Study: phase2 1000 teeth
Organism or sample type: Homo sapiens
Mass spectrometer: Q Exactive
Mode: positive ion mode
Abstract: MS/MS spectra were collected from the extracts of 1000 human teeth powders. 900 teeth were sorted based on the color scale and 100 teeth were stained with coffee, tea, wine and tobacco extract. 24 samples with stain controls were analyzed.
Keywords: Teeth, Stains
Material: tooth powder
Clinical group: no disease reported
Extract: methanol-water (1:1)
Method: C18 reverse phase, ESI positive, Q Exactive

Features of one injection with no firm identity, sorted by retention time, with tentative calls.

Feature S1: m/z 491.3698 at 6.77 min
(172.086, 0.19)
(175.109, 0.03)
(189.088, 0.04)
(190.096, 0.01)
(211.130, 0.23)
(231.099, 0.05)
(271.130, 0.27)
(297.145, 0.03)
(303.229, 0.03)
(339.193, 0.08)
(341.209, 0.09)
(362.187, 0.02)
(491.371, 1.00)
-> Ion formula probably C28H52NaO5+.
Peak assignments: 175.109: C10H16NaO+ | 189.088: C10H14NaO2+ | 211.130: C10H20NaO3+ | 303.229: C18H32NaO2+ | 491.371: C28H52NaO5+ (precursor)

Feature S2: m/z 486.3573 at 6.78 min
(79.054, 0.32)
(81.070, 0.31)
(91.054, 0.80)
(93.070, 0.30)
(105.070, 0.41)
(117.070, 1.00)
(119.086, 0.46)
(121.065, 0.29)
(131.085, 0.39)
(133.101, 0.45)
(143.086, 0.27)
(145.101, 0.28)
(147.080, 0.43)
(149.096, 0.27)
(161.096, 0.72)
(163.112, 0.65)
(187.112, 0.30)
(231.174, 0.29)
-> Ion formula probably C30H48NO4+.
Peak assignments: 79.054: C6H7+ | 81.070: C6H9+ | 91.054: C7H7+ | 93.070: C7H9+ | 105.070: C8H9+ | 117.070: C9H9+ | 119.086: C9H11+ | 121.065: C8H9O+ | 131.085: C10H11+ | 133.101: C10H13+ | 143.086: C11H11+ | 145.101: C11H13+ | 147.080: C10H11O+ | 149.096: C10H13O+ | 161.096: C11H13O+ | 163.112: C11H15O+ | 187.112: C13H15O+ | 231.174: C16H23O+

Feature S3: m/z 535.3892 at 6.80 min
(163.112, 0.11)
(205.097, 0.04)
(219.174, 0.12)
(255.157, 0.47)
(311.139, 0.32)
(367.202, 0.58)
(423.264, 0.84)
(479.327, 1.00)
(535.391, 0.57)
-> Losses from the precursor: C4H8 to 479.327. By mass alone: 163.112 C11H15O+. Formula: undetermined. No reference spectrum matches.

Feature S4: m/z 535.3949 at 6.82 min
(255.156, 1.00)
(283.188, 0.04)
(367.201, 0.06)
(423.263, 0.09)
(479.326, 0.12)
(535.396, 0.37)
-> Likely formula C30H56O6 ([M+Na]+, ion C30H56NaO6+). This scan alone may not settle the call.
Peak assignments: 255.156: C12H24NaO4+ | 283.188: C14H28NaO4+ | 535.396: C30H56NaO6+ (precursor)

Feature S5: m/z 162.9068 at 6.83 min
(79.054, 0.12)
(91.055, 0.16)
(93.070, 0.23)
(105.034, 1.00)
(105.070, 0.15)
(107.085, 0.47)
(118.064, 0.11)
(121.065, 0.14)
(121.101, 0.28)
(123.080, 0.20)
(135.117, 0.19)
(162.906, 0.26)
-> Formula: undetermined. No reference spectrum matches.

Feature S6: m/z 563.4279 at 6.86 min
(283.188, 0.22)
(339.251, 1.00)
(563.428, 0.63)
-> Ion formula probably C32H60NaO6+.
Peak assignments: 283.188: C14H28NaO4+ | 339.251: C18H36NaO4+ | 563.428: C32H60NaO6+ (precursor)

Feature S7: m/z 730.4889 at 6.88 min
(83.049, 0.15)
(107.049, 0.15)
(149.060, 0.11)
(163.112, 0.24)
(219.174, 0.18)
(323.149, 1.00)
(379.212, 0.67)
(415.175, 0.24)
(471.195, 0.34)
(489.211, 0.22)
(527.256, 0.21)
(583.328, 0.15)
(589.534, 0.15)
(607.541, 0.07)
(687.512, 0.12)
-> Likely formula C42H64O9 ([M+NH4]+, ion C42H68NO9+). Likely class: Benzene and substituted derivatives.
Chance of each structure for C42H64O9 [M+NH4]+: CCC(=O)OCC(CO)(COC(=O)CCc1cc(C(C)(C)C)c(O)c(C(C)(C)C)c1)COC(=O)CCc1cc(C(C)(C)C)c(O)c(C(C)(C)C)c1 (in silico) 0.12 | CC(C)(C)c1cc(CCC(=O)OCC(CO)(COCC2CO2)COC(=O)CCc2cc(C(C)(C)C)c(O)c(C(C)(C)C)c2)cc(C(C)(C)C)c1O (in silico) 0.08 | something else 0.80
Peak assignments: 83.049: C5H7O+ | 107.049: C7H7O+ | 149.060: C9H9O2+ | 163.112: C11H15O+ | 219.174: C15H23O+ | 323.149: C17H23O6+ | 379.212: C21H31O6+ | 415.175: C23H27O7+ | 489.211: C26H33O9+

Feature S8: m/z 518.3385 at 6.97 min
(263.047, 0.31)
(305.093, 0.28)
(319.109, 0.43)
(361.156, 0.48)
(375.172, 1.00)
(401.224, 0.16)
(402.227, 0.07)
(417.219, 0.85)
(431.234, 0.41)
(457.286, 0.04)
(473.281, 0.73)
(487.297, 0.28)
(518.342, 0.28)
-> Losses from the precursor: CH5N to 487.297, C2H7N to 473.281. Tentative formulas, best first: C30H49NO4P+, score 0.21. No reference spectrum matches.
